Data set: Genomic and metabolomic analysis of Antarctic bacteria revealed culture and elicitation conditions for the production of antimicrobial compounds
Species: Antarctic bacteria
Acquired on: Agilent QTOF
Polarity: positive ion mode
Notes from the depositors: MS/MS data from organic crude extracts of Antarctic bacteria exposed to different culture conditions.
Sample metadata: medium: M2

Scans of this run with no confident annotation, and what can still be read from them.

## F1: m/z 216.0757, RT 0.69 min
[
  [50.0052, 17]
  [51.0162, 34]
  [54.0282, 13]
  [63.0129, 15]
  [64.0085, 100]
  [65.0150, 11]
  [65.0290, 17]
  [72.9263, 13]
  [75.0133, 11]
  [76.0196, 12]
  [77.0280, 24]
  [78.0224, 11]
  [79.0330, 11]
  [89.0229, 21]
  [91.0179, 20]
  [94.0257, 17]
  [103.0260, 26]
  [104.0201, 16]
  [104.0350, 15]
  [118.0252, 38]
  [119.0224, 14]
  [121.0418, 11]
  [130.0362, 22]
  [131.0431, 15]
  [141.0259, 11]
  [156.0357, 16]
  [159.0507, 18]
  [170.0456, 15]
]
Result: Tentative composition C11H10N3O2+. This scan alone may not settle the call. Some main peaks are unassigned, so the spectrum may be mixed.

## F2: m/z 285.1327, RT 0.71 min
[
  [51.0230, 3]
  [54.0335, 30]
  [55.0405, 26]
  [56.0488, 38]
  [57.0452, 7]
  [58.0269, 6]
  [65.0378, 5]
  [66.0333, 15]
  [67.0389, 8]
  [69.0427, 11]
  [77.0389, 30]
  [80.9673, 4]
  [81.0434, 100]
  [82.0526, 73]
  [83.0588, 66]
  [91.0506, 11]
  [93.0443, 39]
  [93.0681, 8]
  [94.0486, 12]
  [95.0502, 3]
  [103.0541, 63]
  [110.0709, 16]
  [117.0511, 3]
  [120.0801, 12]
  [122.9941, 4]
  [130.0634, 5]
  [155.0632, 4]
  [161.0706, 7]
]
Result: Losses from the precursor: C8H13NO5 to 82.0526. Fragments with one fitting formula: 103.0541 C8H7+, 77.0389 C6H5+, 57.0452 C2H5N2+, 56.0488 C3H6N+, 54.0335 C3H4N+. Ranked ion formulas (unconfirmed): C15H17N4O2+ (90% of fragment height).

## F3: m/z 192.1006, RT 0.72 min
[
  [51.0218, 30] C4H3+ (loss of C7H11NO2)
  [52.0294, 17]
  [53.0382, 35] C4H5+ (loss of C7H9NO2)
  [54.0340, 58] C3H4N+ (loss of C8H10O2)
  [56.0499, 34] C3H6N+ (loss of C8H8O2)
  [62.0147, 23]
  [63.0211, 51] C5H3+ (loss of C6H11NO2)
  [65.0385, 40] C5H5+ (loss of C6H9NO2)
  [67.0415, 35]
  [68.0478, 31] C4H6N+ (loss of C7H8O2)
  [75.0205, 19]
  [77.0368, 100] C6H5+ (loss of C5H9NO2)
  [78.0456, 24]
  [79.0592, 16]
  [80.0494, 42] C5H6N+ (loss of C6H8O2)
  [81.0424, 20]
  [89.0381, 46] C7H5+ (loss of C4H9NO2)
  [91.0499, 51]
  [93.0566, 29]
  [94.0497, 18]
  [94.0653, 31] C6H8N+ (loss of C5H6O2)
  [105.0645, 24]
  [107.0652, 18]
  [108.0655, 22]
  [115.0512, 17]
  [119.0595, 15]
  [120.0404, 20]
  [135.0921, 27]
]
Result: Tentative composition C11H14NO2+. (p = 0.84)

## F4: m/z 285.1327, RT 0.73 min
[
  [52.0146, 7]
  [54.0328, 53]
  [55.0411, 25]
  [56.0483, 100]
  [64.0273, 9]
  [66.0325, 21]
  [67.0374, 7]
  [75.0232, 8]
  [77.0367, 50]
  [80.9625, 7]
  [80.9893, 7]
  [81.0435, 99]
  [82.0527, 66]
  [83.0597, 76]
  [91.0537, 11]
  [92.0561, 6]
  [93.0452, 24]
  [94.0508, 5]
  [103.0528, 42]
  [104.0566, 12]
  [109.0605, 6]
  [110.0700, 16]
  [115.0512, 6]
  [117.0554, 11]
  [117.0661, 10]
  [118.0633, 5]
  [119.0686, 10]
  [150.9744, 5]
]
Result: Ranked ion formulas (unconfirmed): C15H17N4O2+ (95% of fragment height). The first would be C15H16N4O2 as [M+H]+. Assuming C15H17N4O2+: main product ions: 118.0633 C8H8N+, 117.0661 C4H9N2O2+, 115.0512 C4H7N2O2+, 110.0700 C5H8N3+, 103.0528 C8H7+, 93.0452 C5H5N2+, 91.0537 C7H7+, 83.0597 C4H7N2+, 81.0435 C4H5N2+, 77.0367 C6H5+, 66.0325 C4H4N+, 56.0483 C3H6N+, 54.0328 C3H4N+.

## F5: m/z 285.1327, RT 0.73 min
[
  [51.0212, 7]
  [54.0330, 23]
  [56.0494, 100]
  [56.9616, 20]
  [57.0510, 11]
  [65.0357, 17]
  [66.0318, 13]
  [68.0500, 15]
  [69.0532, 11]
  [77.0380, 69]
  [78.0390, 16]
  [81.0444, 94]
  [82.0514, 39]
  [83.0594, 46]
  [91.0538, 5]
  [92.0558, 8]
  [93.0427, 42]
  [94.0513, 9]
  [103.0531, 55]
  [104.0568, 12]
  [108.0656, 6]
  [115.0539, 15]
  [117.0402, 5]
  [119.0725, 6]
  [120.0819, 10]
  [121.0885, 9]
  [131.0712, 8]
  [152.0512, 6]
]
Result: Fragments with one fitting formula: 68.0500 C4H6N+, 56.0494 C3H6N+, 54.0330 C3H4N+. Ranked ion formulas (unconfirmed): C15H17N4O2+ (75% of fragment height).

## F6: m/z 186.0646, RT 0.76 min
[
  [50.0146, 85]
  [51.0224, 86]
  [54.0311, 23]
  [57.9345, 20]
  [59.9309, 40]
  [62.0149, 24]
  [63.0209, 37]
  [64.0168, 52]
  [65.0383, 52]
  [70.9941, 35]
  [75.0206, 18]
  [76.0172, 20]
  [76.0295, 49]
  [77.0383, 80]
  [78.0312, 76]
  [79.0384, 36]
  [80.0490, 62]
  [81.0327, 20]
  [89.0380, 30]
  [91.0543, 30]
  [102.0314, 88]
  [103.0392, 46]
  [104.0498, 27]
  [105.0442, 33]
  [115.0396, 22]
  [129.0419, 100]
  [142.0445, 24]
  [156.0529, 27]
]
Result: Losses from the precursor: CH2O to 156.0529. Fragments with one fitting formula: 104.0498 C7H6N+, 91.0543 C7H7+, 79.0384 C2H7O3+. Commonly read as 91.0543 (benzyl or tropylium), though other structures fit.

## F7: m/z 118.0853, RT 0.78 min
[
  [50.0143, 100]
  [51.0204, 40]
  [52.0164, 75] C3H2N+ (loss of C2H10O2)
  [53.9371, 22]
  [55.9321, 39]
  [56.0475, 18]
  [58.0646, 93] C3H8N+ (loss of C2H4O2)
  [62.0136, 43]
  [63.0233, 17]
  [74.0139, 18]
  [89.0351, 17]
]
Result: Tentative composition C5H12NO2+. (p = 0.67)

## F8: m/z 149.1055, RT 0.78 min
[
  [50.0140, 41]
  [51.0231, 39] C4H3+ (loss of C5H10N2)
  [52.0147, 26]
  [52.0293, 8]
  [53.0392, 82] C4H5+ (loss of C5H8N2)
  [54.0340, 46] C3H4N+ (loss of C6H9N)
  [55.0295, 12] C2H3N2+ (loss of C7H10)
  [55.9338, 13]
  [62.0157, 5]
  [63.0243, 4]
  [64.0267, 9]
  [65.0370, 100] C5H5+ (loss of C4H8N2)
  [65.9636, 9]
  [66.0342, 9] C4H4N+ (loss of C5H9N)
  [66.0429, 9]
  [67.0409, 35]
  [69.0404, 9]
  [77.0385, 52] C6H5+ (loss of C3H8N2)
  [78.0353, 10]
  [79.0433, 19]
  [80.0490, 22] C5H6N+ (loss of C4H7N)
  [89.0401, 9]
  [92.0489, 16] C6H6N+ (loss of C3H7N)
  [93.0583, 8]
  [95.0583, 7]
  [104.0487, 6] C7H6N+ (loss of C2H7N)
  [107.0583, 7]
  [119.0564, 5]
]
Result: Tentative composition C9H13N2+. (p = 0.55)

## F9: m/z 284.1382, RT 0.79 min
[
  [51.0218, 13] C4H3+
  [54.0335, 20] C3H4N+
  [55.0426, 12]
  [55.0522, 37]
  [56.0481, 28] C3H6N+
  [65.0376, 14] C5H5+
  [67.0415, 29]
  [67.0510, 15]
  [68.0483, 67] C4H6N+
  [77.0373, 100] C6H5+
  [80.0462, 18]
  [81.0445, 26] C4H5N2+
  [82.0561, 21]
  [83.0574, 19]
  [91.0531, 90] C7H7+ (loss of C9H11N3O2)
  [92.0608, 13]
  [93.0692, 12] C7H9+ (loss of C9H9N3O2)
  [103.0542, 15] C8H7+ (loss of C8H11N3O2)
  [104.0480, 25] C7H6N+ (loss of C9H12N2O2)
  [105.0326, 11] C7H5O+ (loss of C9H13N3O)
  [109.0741, 42] C6H9N2+ (loss of C10H9NO2)
  [110.0700, 13] C5H8N3+ (loss of C11H10O2)
  [118.0644, 36] C8H8N+ (loss of C8H10N2O2)
  [120.0790, 13] C8H10N+ (loss of C8H8N2O2)
  [130.0609, 14] C4H8N3O2+ (loss of C12H10)
  [132.0411, 24]
  [133.0507, 29]
  [139.0513, 11] C6H7N2O2+ (loss of C10H11N)
]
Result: Likely formula C16H17N3O2 ([M+H]+, ion C16H18N3O2+). (p = 0.77)

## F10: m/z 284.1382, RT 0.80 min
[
  [55.0554, 14] C4H7+
  [56.0492, 17] C3H6N+
  [65.0376, 30] C5H5+
  [67.0412, 28]
  [68.0487, 26] C4H6N+
  [77.0378, 65] C6H5+
  [78.0329, 7] C5H4N+
  [80.0494, 11] C5H6N+
  [81.0444, 12] C4H5N2+
  [82.0666, 8]
  [91.0531, 100] C7H7+ (loss of C9H11N3O2)
  [92.0543, 25]
  [94.0620, 8]
  [103.0508, 20] C3H7N2O2+ (loss of C13H11N)
  [104.0505, 24] C7H6N+ (loss of C9H12N2O2)
  [105.0338, 15] C7H5O+ (loss of C9H13N3O)
  [105.0518, 11]
  [109.0760, 44] C6H9N2+ (loss of C10H9NO2)
  [115.0521, 10]
  [117.0533, 17]
  [118.0631, 24] C8H8N+ (loss of C8H10N2O2)
  [120.0757, 20] C3H10N3O2+ (loss of C13H8)
  [121.0768, 14] C7H9N2+ (loss of C9H9NO2)
  [123.0882, 13]
  [130.0616, 29] C4H8N3O2+ (loss of C12H10)
  [133.0518, 29]
  [167.0694, 14]
  [170.0537, 9]
]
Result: Likely formula C16H17N3O2 ([M+H]+, ion C16H18N3O2+). (p = 0.78)

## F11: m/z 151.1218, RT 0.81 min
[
  [51.0235, 54] C4H3+ (loss of C5H12N2)
  [51.9394, 32]
  [52.0169, 27] C3H2N+ (loss of C6H13N)
  [53.0378, 67] C4H5+ (loss of C5H10N2)
  [54.0336, 100] C3H4N+ (loss of C6H11N)
  [55.0396, 28]
  [61.9820, 13]
  [65.0377, 15] C5H5+ (loss of C4H10N2)
  [67.0416, 71]
  [68.0475, 51]
  [68.9775, 40]
  [70.0626, 48]
  [79.0530, 17] C6H7+ (loss of C3H8N2)
  [80.0486, 43] C5H6N+ (loss of C4H9N)
  [81.9634, 42]
  [91.0501, 4]
  [92.0471, 9]
  [95.0610, 24] C5H7N2+ (loss of C4H8)
  [107.0658, 26]
  [109.0754, 20] C6H9N2+ (loss of C3H6)
]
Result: Likely formula C9H14N2 ([M+H]+, ion C9H15N2+). (p = 0.75).
Structure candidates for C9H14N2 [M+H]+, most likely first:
- 7% C=CC=NN(CC=C)CC=C
- 6% 3,4,5-trimethyl-1-prop-2-enylpyrazole, C=CCn1nc(C)c(C)c1C
- 6% 3-[(2S)-pyrrolidin-2-yl]-1,2-dihydropyridine, C1=CNCC(C2CCCN2)=C1
- 3% N#CCCCCN1C=CCC1 (in silico)
- 78% none of these

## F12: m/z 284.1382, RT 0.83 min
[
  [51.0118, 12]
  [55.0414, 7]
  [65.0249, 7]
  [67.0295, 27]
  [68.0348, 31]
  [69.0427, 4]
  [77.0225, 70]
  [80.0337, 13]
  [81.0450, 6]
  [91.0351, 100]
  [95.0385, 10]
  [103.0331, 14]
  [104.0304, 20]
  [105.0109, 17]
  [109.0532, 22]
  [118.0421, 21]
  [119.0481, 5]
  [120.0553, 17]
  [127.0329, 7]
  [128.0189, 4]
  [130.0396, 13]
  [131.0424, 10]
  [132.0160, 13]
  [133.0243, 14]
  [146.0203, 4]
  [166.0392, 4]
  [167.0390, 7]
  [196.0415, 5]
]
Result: Composition C16H18N3O2+; not identified further. This scan alone may not settle the call. Some main peaks are unassigned, so the spectrum may be mixed.

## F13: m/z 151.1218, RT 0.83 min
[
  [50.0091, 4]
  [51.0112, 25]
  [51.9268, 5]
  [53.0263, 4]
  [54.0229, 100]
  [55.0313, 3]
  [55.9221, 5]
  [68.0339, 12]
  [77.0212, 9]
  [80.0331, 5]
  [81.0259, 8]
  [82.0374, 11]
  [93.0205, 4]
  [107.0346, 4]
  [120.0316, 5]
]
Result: Composition C9H15N2+; not identified further. This scan alone may not settle the call. Some main peaks are unassigned, so the spectrum may be mixed.

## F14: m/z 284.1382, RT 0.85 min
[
  [54.0208, 15]
  [55.0440, 11]
  [65.0250, 21]
  [67.0277, 17] C3H3N2+
  [68.0363, 30]
  [69.0406, 14]
  [77.0228, 54]
  [80.0329, 9]
  [81.0404, 17]
  [91.0351, 100]
  [92.0359, 18]
  [93.0517, 6]
  [96.0450, 7] C5H6NO+ (loss of C11H12N2O)
  [103.0302, 14]
  [104.0288, 18]
  [105.0127, 15]
  [109.0528, 37]
  [110.0681, 6]
  [117.0324, 12] C8H5O+ (loss of C8H13N3O)
  [118.0389, 22] C6H4N3+ (loss of C10H14O2)
  [120.0545, 15] C6H6N3+ (loss of C10H12O2)
  [121.0516, 8]
  [130.0390, 8] C7H4N3+ (loss of C9H14O2)
  [132.0149, 7]
  [133.0259, 25]
  [134.0243, 12] C7H4NO2+ (loss of C9H14N2)
  [140.0166, 11]
  [167.0350, 6]
]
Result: Likely formula C16H17N3O2 ([M+H]+, ion C16H18N3O2+). This scan alone may not settle the call. (p = 0.75)

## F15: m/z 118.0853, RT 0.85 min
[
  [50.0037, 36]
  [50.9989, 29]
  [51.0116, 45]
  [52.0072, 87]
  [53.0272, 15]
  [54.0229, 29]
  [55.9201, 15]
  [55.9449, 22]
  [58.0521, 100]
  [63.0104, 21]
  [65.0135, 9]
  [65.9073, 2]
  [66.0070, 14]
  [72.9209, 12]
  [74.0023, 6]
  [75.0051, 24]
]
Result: Tentative composition C5H12NO2+. This scan alone may not settle the call. Some main peaks are unassigned, so the spectrum may be mixed.

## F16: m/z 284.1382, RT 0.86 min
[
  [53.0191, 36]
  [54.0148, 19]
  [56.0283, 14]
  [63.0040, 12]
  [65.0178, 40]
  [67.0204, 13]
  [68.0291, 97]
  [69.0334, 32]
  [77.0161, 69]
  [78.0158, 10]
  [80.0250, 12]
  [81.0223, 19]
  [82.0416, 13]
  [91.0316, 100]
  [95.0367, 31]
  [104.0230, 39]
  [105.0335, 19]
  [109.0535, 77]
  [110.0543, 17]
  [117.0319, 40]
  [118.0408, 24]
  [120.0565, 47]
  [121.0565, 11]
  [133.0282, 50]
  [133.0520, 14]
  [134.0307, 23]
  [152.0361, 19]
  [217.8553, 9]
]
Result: Composition C16H18N3O2+; not identified further. This scan alone may not settle the call. Some main peaks are unassigned, so the spectrum may be mixed.

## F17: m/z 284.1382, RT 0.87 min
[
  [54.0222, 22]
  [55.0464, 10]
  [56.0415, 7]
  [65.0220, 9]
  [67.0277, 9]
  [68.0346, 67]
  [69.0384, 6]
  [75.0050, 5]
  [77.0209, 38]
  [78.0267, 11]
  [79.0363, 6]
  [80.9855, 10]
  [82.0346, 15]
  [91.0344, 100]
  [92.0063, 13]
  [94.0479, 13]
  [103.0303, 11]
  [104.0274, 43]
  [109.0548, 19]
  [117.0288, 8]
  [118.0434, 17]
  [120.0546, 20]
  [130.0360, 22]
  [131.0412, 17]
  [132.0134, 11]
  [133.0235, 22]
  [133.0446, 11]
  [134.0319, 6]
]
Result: Composition C16H18N3O2+; not identified further. This scan alone may not settle the call. Some main peaks are unassigned, so the spectrum may be mixed.

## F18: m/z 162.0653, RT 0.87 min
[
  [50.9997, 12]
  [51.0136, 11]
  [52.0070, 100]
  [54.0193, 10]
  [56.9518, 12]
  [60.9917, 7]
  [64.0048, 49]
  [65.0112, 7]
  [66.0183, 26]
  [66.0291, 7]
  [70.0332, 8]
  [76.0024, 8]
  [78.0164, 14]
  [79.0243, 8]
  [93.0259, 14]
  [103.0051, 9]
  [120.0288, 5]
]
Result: Likely formula C8H7N3O ([M+H]+, ion C8H8N3O+). This scan alone may not settle the call. (p = 0.81)

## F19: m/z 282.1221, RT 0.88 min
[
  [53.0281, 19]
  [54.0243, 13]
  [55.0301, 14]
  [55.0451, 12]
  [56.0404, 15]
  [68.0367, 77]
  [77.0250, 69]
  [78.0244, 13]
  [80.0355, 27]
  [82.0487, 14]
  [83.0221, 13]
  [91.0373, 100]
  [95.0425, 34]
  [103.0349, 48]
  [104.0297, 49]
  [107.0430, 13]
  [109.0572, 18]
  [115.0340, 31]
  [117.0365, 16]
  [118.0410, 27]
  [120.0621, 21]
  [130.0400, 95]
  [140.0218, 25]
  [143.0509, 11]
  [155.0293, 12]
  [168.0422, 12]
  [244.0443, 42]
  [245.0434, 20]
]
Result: Composition C16H16N3O2+; not identified further. This scan alone may not settle the call. Some main peaks are unassigned, so the spectrum may be mixed.
